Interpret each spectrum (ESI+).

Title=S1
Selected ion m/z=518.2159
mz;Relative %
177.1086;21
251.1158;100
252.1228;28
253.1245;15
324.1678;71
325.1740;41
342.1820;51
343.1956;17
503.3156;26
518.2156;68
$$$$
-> Losses from the precursor: C6H8O6 to 342.1820. Retention 194 s.

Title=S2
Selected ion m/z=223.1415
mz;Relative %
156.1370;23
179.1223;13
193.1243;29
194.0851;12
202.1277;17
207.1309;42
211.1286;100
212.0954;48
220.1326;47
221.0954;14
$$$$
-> Ion formula probably C10H20N2NaO2+. Another ion of the same compound would help confirm this. Much of the strong signal is not assigned to this ion. Retention 234 s.

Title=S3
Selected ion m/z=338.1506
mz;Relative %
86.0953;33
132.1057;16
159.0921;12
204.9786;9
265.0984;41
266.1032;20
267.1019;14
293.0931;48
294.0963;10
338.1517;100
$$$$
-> [M+H]+ of C19H19N3O3; a weak lead is Zolpidem carboxylic acid, Cc1ccc2nc(-c3ccc(C(=O)O)cc3)c(CC(=O)N(C)C)n2c1 or something close to it. Retention 206 s.

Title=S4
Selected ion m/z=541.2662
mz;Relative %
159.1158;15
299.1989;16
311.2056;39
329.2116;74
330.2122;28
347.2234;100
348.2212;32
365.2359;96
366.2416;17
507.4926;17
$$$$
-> Ion formula C27H41O11+; adduct and structure open. This scan alone may not settle the call. Retention 271 s.

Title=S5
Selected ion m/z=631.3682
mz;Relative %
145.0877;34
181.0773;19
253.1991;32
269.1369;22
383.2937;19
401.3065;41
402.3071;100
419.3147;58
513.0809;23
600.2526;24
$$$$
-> Ion formula probably C32H55O12+. This scan alone may not settle the call. Much of the strong signal is not assigned to this ion. Retention 298 s.

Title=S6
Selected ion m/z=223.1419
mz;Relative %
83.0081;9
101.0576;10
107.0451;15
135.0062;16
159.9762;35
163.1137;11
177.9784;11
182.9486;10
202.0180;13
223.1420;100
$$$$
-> Ion formula probably C10H20N2NaO2+. Another ion of the same compound would help confirm this. Retention 171 s.

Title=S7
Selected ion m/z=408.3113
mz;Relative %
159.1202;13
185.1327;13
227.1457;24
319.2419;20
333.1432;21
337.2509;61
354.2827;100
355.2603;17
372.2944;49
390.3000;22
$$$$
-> Ion formula probably C24H42NO4+. Retention 297 s.

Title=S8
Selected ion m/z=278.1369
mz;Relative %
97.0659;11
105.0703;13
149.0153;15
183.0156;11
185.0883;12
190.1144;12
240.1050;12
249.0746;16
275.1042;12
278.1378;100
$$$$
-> By mass alone: 105.0703 C8H9+. Retention 313 s.

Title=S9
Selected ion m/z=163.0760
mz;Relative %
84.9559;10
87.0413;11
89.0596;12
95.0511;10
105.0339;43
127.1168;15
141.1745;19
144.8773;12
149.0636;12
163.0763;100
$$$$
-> Ion formula probably C10H11O2+. Retention 302 s.

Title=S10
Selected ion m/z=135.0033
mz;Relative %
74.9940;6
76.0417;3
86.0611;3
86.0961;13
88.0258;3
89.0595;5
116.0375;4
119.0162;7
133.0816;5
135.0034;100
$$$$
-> No annotation. Retention 18 s.

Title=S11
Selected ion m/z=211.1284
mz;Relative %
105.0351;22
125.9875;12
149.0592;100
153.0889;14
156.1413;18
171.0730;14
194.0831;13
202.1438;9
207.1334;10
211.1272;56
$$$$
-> No confident match or formula. Retention 233 s.

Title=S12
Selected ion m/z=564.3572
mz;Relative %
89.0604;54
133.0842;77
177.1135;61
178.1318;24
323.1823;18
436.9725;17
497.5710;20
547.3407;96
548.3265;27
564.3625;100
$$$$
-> Ion formula probably C24H54NO13+. This scan alone may not settle the call. Much of the strong signal is not assigned to this ion. Retention 204 s.

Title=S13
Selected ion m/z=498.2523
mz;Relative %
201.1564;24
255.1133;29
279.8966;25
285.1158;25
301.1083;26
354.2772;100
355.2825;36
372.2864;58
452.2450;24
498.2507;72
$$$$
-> Unknown. Retention 277 s.

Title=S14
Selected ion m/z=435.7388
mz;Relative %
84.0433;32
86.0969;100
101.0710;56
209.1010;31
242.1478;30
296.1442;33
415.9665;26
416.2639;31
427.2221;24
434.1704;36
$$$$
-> By mass alone: 101.0710 C4H9N2O+, 86.0969 C5H12N+. Retention 178 s.

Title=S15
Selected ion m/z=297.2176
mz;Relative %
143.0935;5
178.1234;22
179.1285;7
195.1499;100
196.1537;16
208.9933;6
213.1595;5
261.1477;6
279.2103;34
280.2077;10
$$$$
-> Likely formula C16H28N2O3 ([M+H]+, ion C16H29N2O3+). (p = 0.80). Retention 319 s.
Assigned peaks: 178.1234 = C11H16NO+; 195.1499 = C11H19N2O+; 213.1595 = C11H21N2O2+ loss of C5H8O

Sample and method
Species: Homo sapiens
Mass spectrometer: maXis 4G
Study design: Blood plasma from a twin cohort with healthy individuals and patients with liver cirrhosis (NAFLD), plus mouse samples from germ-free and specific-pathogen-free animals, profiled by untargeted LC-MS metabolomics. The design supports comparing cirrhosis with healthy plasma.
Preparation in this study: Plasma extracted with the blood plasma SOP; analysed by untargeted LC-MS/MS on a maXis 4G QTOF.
Clinical group: healthy
Material: blood plasma
Study: Nobel twin study blood plasma
Tags: blood, serum, twins, NAFLD, Cirrhosis
Accession: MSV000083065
